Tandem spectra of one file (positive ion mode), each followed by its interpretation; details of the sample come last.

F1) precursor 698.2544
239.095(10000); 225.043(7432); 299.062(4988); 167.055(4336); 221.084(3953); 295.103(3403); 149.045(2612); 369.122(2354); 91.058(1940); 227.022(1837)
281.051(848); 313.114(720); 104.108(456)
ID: Reads as siloxane background ion. (p = 0.95). RT 772 s.

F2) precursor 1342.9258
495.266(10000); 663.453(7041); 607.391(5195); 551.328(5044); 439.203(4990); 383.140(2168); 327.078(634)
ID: The ion is C84H130NO8P2+. This ion alone may not settle the call. Some main peaks are unassigned, so the spectrum may be mixed. RT 736 s.

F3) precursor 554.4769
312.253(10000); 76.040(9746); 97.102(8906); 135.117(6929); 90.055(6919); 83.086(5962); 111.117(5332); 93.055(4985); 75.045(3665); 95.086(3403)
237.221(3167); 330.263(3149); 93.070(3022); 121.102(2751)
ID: [M+H]+ of C33H63NO5; a weak lead is CC(C)CCCCCCCCCCCC(=O)OC(CCCCCCCCCCC(C)C)CC(=O)NCC(=O)O or something close to it. Class: Carboxylic acids and derivatives. (p = 0.51). RT 745 s.

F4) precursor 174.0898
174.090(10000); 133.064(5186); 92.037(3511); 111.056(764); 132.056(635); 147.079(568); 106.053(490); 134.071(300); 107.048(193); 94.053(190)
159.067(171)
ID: Neutral losses: HCN to 147.079. Low-mass fragments fit 134.071 C7H8N3+, 132.056 C7H6N3+. RT 736 s.

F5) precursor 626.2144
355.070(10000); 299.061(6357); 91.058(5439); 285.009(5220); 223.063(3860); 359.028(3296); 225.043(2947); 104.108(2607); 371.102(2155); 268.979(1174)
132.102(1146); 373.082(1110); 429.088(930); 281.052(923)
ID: Reads as siloxane background ion. (p = 0.95). RT 730 s.

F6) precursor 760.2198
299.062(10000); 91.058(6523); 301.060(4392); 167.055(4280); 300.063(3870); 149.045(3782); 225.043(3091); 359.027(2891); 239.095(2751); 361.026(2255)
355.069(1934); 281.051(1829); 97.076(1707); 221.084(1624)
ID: Low-mass fragments fit 149.045 C5H9O5+, 97.076 C5H9N2+. RT 775 s.

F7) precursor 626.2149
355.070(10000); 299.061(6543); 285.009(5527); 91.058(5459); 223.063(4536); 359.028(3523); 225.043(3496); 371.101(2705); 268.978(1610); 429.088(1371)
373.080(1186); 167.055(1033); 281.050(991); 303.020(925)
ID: Reads as siloxane background ion. (p = 0.95). RT 778 s.

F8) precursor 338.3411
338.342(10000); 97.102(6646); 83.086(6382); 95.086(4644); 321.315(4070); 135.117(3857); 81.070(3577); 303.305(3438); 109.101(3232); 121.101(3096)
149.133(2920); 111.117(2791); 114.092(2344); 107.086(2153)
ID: Likely formula C22H43NO ([M+H]+, ion C22H44NO+). Class: Fatty Acyls. (p = 0.98). RT 739 s.

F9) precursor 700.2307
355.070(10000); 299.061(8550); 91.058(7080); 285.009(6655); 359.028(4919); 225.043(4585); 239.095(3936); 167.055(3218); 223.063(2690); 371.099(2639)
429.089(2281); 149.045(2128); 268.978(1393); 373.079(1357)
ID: Low-mass fragments fit 149.045 C5H9O5+. RT 771 s.

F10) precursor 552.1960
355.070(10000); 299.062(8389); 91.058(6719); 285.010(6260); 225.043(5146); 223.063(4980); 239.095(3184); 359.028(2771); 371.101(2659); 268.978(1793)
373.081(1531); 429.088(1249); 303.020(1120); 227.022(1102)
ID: Reads as siloxane background ion. (p = 0.95). RT 727 s.

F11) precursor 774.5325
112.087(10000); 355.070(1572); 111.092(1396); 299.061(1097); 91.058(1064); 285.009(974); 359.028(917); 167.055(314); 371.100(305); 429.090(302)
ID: Reads as siloxane background ion. A better scan would help confirm this. (p = 0.93). RT 740 s.

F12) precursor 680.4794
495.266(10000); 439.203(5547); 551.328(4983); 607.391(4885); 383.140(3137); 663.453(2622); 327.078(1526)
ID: Likely Tris(2,4-di-tert-butylphenyl)phosphate, CC(C)(C)c1ccc(OP(=O)(Oc2ccc(C(C)(C)C)cc2C(C)(C)C)Oc2ccc(C(C)(C)C)cc2C(C)(C)C)c(C(C)(C)C)c1 (C42H63O4P, [M+NH4]+). Class: Organic phosphoric acids and derivatives. (p = 0.84). RT 742 s.
Ranked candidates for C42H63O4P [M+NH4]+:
  Tris(2,4-di-tert-butylphenyl)phosphate, CC(C)(C)c1ccc(OP(=O)(Oc2ccc(C(C)(C)C)cc2C(C)(C)C)Oc2ccc(C(C)(C)C)cc2C(C)(C)C)c(C(C)(C)C)c1 84%
  something else 16%

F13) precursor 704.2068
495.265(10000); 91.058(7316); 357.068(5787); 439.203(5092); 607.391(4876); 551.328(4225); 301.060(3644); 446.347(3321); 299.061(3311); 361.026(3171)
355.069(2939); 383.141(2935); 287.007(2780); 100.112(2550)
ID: Low-mass fragments fit 100.112 C6H14N+. RT 728 s.

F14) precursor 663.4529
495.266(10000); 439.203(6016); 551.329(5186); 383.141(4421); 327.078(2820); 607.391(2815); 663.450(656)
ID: Tentative formulas, best first: C42H64O4P+ (score 0.72, explains 94%). Top candidate: [M+H]+ of C42H63O4P. Neutral losses: C4H8 to 607.391. RT 723 s.

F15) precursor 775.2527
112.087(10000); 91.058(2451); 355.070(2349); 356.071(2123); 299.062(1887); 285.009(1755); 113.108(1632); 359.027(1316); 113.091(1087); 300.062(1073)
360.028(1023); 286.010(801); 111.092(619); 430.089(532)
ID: Reads as siloxane background ion. (p = 0.95). RT 746 s.

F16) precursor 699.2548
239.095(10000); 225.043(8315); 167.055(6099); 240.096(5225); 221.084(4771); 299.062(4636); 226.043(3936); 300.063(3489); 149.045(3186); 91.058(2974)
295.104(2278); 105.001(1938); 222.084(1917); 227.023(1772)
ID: Reads as siloxane background ion. (p = 0.95). RT 759 s.

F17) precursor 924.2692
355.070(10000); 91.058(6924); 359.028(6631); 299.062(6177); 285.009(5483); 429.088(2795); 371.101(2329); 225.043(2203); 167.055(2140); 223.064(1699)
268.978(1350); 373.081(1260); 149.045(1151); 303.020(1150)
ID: Reads as siloxane background ion. (p = 0.95). RT 765 s.

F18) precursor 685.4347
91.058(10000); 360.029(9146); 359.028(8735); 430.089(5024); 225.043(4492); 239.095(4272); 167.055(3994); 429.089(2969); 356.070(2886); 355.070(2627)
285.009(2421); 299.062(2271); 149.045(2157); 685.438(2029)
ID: Tentative composition C42H63NaO4P+. This ion alone may not settle the call. RT 750 s.

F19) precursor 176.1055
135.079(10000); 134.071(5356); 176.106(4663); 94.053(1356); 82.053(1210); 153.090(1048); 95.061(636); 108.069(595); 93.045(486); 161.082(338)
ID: Low-mass fragments fit 134.071 C7H8N3+. RT 762 s.

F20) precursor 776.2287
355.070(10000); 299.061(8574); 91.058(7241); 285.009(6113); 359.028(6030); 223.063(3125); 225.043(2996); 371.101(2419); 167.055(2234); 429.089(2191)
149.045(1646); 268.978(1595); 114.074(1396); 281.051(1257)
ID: Low-mass fragments fit 149.045 C5H9O5+. RT 751 s.

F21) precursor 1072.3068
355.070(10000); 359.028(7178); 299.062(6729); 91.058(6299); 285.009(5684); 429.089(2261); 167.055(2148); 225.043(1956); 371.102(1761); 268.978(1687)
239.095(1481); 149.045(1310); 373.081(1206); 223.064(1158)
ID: Reads as siloxane background ion. (p = 0.95). RT 768 s.

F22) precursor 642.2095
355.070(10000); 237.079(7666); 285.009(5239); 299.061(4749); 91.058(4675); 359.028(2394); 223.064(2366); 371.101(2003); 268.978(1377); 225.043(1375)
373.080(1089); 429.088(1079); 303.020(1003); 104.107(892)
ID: Reads as siloxane background ion. (p = 0.95). RT 731 s.

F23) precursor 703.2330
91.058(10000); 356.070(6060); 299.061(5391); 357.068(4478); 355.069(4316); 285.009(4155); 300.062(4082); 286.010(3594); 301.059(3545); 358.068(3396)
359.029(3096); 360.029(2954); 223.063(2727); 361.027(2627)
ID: No confident match or formula. RT 729 s.

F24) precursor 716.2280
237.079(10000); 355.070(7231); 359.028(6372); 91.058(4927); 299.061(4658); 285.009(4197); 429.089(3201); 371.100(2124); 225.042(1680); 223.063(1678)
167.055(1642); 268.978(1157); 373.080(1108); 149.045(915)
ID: Reads as siloxane background ion. (p = 0.95). RT 772 s.

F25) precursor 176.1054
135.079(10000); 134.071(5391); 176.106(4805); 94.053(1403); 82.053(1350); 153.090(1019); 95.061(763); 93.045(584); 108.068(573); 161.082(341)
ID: Low-mass fragments fit 134.071 C7H8N3+. RT 722 s.

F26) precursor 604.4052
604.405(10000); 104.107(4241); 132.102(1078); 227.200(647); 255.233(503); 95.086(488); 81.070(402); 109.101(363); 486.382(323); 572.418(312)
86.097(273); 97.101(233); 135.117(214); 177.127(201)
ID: Low-mass fragments fit 132.102 C6H14NO2+, 109.101 C8H13+, 104.107 C5H14NO+, 95.086 C7H11+, 81.070 C6H9+. Commonly read as 104.107 (choline), though other structures fit. RT 725 s.

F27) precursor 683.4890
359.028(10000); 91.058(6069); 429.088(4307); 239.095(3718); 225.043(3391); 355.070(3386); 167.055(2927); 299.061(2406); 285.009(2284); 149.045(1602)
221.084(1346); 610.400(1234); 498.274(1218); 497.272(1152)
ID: Reads as siloxane background ion. (p = 0.95). RT 736 s.

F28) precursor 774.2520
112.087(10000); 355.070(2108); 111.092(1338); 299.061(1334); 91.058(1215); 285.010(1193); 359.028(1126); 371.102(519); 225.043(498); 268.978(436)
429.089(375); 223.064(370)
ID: Reads as siloxane background ion. (p = 0.95). RT 741 s.

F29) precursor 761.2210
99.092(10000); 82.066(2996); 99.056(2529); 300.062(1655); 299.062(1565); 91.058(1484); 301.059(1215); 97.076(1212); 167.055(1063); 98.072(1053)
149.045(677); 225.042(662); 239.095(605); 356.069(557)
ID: Low-mass fragments fit 99.092 C5H11N2+, 99.056 C4H7N2O+, 98.072 C4H8N3+, 97.076 C5H9N2+, 82.066 C5H8N+. RT 743 s.

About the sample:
Source given for the study: environmental samples
Mass spectrometer: Q Exactive
Preparation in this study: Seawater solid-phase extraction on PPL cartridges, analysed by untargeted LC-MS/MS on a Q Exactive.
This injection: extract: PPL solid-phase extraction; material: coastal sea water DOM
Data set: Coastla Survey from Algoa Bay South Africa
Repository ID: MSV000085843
